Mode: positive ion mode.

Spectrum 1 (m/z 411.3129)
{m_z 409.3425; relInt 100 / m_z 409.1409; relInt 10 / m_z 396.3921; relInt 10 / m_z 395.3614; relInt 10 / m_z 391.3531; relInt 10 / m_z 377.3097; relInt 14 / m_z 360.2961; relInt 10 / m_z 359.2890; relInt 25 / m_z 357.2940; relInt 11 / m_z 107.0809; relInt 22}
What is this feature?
Ion formula probably C24H43O5+. Another ion of the same compound would help confirm this. Retention 1635 s.

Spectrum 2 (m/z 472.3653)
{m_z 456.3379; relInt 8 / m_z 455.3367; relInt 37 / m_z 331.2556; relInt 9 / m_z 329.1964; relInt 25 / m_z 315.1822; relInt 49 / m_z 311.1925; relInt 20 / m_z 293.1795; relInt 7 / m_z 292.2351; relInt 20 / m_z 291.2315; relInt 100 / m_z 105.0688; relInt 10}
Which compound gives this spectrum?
Ion C26H50NO6+, likely [M+NH4]+ of C26H46O6; structure open. Much of the strong signal is not assigned to this ion. Retention 1629 s.

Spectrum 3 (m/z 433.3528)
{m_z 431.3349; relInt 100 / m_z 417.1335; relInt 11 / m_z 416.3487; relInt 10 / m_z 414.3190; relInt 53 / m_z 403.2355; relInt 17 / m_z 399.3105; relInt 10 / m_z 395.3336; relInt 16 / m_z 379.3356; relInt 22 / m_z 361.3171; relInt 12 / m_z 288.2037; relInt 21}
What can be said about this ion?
No confident formula. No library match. Retention 1615 s.

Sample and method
Species: Micromonospora aurantiaca
Instrument: micrOTOF-Q II
Preparation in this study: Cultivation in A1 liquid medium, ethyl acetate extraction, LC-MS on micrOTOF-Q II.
This injection: extract: ethyl acetate; material: culture extract; medium: A1 liquid medium
Study: Dataset Creation from GNPS Molcular Networking - LOTE03
